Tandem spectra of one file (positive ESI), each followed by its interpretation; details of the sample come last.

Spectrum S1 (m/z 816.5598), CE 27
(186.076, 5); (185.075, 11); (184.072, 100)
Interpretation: Best ion formula, uncertain: C44H81NO10P+. The selected precursor is its M+2 isotope peak. Estimated probability 0.54. tR 6.6 min.

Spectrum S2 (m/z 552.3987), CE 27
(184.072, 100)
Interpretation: Likely the lipid LPC 20:0 or its isomer PC O-20:0 (C28H58NO7P, [M+H]+). Estimated probability 0.83. tR 6.7 min.
Peak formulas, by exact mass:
- 184.072 C5H15NO4P+

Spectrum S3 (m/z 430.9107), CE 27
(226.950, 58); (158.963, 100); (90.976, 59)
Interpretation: Reads as inorganic or metal-containing ion. Estimated probability 0.80. tR 6.7 min.

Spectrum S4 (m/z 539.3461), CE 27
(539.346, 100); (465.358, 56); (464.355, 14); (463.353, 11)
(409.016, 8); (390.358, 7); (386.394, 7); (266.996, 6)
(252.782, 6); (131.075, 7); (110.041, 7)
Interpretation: Best ion formula, uncertain: C32H52KO4+. Another ion of the same compound would help confirm this. tR 6.7 min.

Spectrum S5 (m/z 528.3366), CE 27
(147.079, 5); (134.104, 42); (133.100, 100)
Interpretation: C32H47O6+; most likely C32H46O6 as [M+H]+. No structure assigned. The selected precursor is its M+1 isotope peak. Estimated probability 0.72. tR 6.7 min.

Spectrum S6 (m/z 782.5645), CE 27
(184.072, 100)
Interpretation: C44H81NO8P+; most likely C44H80NO8P as [M+H]+. No structure assigned. Estimated probability 0.79. tR 6.7 min.
Peak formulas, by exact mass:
- 184.072 C5H15NO4P+

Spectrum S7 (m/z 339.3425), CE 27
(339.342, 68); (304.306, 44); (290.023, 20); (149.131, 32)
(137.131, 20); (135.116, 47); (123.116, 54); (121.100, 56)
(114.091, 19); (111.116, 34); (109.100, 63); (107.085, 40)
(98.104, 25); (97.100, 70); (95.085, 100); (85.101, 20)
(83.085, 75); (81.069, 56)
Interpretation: A weak lead: FA 22:1 amide, C22H43NO, [M+H]+. The selected precursor is its M+1 isotope peak. Estimated probability 0.77. tR 6.7 min.

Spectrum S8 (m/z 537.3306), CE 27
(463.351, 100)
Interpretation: C32H50KO4+; most likely C32H50O4 as [M+K]+. No structure assigned. Another ion of the same compound would help confirm this. Estimated probability 0.77. The spectrum may be mixed. tR 6.7 min.
Peak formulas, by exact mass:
- 463.351 C32H47O2+ (loss of H3KO2)

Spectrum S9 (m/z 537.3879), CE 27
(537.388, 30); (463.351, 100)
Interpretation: Best ion formula, uncertain: C33H54NaO4+. Estimated probability 0.58. tR 6.7 min.

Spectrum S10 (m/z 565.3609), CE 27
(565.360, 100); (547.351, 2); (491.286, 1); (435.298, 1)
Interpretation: C29H54N2NaO5S+; most likely C29H54N2O5S as [M+Na]+. No structure assigned. Another ion of the same compound would help confirm this. Estimated probability 0.89. tR 6.7 min.
Peak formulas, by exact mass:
- 565.360 C29H54N2NaO5S+ precursor
- 547.351 C29H52N2NaO4S+ (loss of H2O)
- 491.286 C25H44N2NaO4S+ (loss of C4H10O)

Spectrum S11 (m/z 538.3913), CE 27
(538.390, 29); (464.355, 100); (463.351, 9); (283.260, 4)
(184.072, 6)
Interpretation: The ion is C32H53NNaO4+. Another ion of the same compound would help confirm this. tR 6.7 min.

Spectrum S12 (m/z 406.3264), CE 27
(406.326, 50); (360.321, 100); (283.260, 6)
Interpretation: The ion is C23H45NNaO3+. A better scan would help confirm this. Estimated probability 0.90. tR 6.7 min.
Possible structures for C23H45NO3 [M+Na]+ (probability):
- Serinolamide A, CCCCCCCCCCCCCC=CCCC(=O)N(C)C(CO)COC (0.21)
- not listed (0.79)
Peak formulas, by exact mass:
- 406.326 C23H45NNaO3+ precursor
- 360.321 C22H43NNaO+ (loss of CH2O2)
- 283.260 C18H35O2+ (loss of C5H10NNaO)

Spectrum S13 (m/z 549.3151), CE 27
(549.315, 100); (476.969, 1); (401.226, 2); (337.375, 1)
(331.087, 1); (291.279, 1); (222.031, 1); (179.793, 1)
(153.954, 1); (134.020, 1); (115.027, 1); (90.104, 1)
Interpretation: Best ion formula, uncertain: C32H46NaO6+. Another ion of the same compound would help confirm this. tR 6.7 min.

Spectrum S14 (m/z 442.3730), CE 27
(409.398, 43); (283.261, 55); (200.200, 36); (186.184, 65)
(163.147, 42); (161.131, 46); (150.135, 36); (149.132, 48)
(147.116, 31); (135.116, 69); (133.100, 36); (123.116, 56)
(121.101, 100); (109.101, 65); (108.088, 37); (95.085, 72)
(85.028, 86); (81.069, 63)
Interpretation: Best ion formula, uncertain: C30H49O2+. The selected precursor is its M+1 isotope peak. Estimated probability 0.69. tR 6.7 min.

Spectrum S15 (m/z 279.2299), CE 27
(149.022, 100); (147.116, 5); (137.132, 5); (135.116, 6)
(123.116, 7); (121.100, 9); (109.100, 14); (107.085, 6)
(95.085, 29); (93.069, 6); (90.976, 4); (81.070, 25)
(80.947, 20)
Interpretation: The ion is C18H31O2+. Some main peaks are unassigned, so the spectrum may be mixed. tR 6.7 min.

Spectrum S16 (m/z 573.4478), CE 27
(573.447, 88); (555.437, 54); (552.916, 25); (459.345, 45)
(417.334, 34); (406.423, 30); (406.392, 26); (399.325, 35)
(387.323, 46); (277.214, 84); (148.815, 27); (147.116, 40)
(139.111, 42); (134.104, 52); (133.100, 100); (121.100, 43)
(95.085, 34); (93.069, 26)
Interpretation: Best ion formula, uncertain: C36H61O5+. A better scan would help confirm this. Estimated probability 0.74. tR 6.7 min.
Peak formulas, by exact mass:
- 573.447 C36H61O5+ precursor
- 555.437 C36H59O4+ (loss of H2O)
- 459.345 C29H47O4+ (loss of C7H14O)
- 417.334 C27H45O3+ (loss of C9H16O2)
- 399.325 C27H43O2+ (loss of C9H18O3)
- 387.323 C26H43O2+ (loss of C10H18O3)
- 277.214 C18H29O2+
- 147.116 C11H15+
- 139.111 C9H15O+
- 133.100 C10H13+
- 121.100 C9H13+
- 95.085 C7H11+
- 93.069 C7H9+

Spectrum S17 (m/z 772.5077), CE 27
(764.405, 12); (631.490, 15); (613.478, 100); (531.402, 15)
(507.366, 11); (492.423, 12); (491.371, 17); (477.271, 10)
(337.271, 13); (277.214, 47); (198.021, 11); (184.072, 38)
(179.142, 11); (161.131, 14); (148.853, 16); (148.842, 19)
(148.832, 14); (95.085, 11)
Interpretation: Best ion formula, uncertain: C41H75NO10P+. A better scan would help confirm this. Estimated probability 0.83. tR 6.7 min.
Peak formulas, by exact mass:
- 631.490 C39H67O6+ (loss of C2H8NO4P)
- 531.402 C33H55O5+
- 507.366 C30H51O6+
- 492.423 C27H58NO6+
- 491.371 C30H51O5+
- 337.271 C21H37O3+
- 277.214 C18H29O2+
- 184.072 C5H15NO4P+
- 179.142 C12H19O+
- 161.131 C12H17+
- 95.085 C7H11+

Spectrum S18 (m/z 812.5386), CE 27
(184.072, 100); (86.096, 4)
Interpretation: Likely the lipid PC 36:5;O2 (C44H78NO10P, [M+H]+). Estimated probability 0.72. tR 6.7 min.
Peak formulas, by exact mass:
- 184.072 C5H15NO4P+
- 86.096 C5H12N+

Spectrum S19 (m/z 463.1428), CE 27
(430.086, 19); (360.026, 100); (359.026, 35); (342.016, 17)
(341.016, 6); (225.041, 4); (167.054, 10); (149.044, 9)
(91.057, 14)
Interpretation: Reads as siloxane background ion. A better scan would help confirm this. Estimated probability 0.93. tR 6.7 min.

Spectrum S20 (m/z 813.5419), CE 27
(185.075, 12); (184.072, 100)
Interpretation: Best ion formula, uncertain: C44H79NO10P+. The selected precursor is its M+1 isotope peak. Estimated probability 0.88. tR 6.7 min.

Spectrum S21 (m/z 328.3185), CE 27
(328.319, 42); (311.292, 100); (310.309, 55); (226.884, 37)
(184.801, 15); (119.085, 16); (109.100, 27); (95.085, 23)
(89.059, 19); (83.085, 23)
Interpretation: Best ion formula, uncertain: C20H42NO2+. Estimated probability 0.80. tR 6.7 min.
Possible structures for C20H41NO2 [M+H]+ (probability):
- NAE 18:0, CCCCCCCCCCCCCCCCCC(=O)NCCO (0.12)
- not listed (0.88)
Peak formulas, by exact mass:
- 328.319 C20H42NO2+ precursor
- 311.292 C20H39O2+ (loss of NH3)
- 310.309 C20H40NO+ (loss of H2O)
- 119.085 C9H11+
- 109.100 C8H13+
- 95.085 C7H11+
- 83.085 C6H11+

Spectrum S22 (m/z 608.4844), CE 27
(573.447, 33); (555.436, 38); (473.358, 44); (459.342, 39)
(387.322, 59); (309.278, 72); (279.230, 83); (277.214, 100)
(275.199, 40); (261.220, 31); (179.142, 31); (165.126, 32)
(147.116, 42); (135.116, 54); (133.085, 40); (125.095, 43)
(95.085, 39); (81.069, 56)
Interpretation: Best ion formula, uncertain: C36H66NO6+. Another ion of the same compound would help confirm this. Estimated probability 0.68. tR 6.7 min.
Peak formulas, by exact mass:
- 573.447 C36H61O5+ (loss of H2O + NH3)
- 555.436 C36H59O4+ (loss of 2 H2O + NH3)
- 387.322 C26H43O2+
- 309.278 C20H37O2+
- 279.230 C18H31O2+
- 277.214 C18H29O2+
- 275.199 C18H27O2+
- 261.220 C18H29O+
- 179.142 C12H19O+
- 165.126 C11H17O+
- 147.116 C11H15+
- 135.116 C10H15+
- 125.095 C8H13O+
- 95.085 C7H11+
- 81.069 C6H9+

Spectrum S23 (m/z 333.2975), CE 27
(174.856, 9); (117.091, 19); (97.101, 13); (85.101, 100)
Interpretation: C19H41O4+; most likely C19H40O4 as [M+H]+. No structure assigned. Estimated probability 0.78. tR 6.7 min.
Possible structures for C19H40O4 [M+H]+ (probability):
- 1-[1-(1-decoxypropan-2-yloxy)propan-2-yloxy]propan-2-ol, CCCCCCCCCCOCC(C)OCC(C)OCC(C)O (0.07)
- 2-[2-(2-tridecoxyethoxy)ethoxy]ethanol, CCCCCCCCCCCCCOCCOCCOCCO (0.03)
- not listed (0.90)
Peak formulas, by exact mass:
- 117.091 C6H13O2+
- 97.101 C7H13+
- 85.101 C6H13+

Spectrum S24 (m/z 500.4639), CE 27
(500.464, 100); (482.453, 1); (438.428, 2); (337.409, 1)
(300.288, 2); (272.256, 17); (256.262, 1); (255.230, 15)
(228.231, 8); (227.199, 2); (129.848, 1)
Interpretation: Best ion formula, uncertain: C30H62NO4+. Estimated probability 0.53. tR 6.7 min.
Peak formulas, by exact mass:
- 500.464 C30H62NO4+ precursor
- 482.453 C30H60NO3+ (loss of H2O)
- 438.428 C28H56NO2+ (loss of C2H6O2)
- 300.288 C18H38NO2+
- 272.256 C16H34NO2+
- 256.262 C16H34NO+
- 255.230 C16H31O2+
- 228.231 C14H30NO+
- 227.199 C14H27O2+

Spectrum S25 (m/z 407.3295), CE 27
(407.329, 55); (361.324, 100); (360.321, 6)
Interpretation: Best ion formula, uncertain: C23H45NNaO3+. The selected precursor is its M+1 isotope peak. tR 6.7 min.

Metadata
Source: Helicoverpa armigera
Instrument: Thermo Fusion Tribrid Orbitrap
Sample: time: late response (48 h); method: positive mode; medium: artificial diet; material: whole larvae; treatment: artificial diet with rCanPI-7 protease inhibitor; sample source: Late
Data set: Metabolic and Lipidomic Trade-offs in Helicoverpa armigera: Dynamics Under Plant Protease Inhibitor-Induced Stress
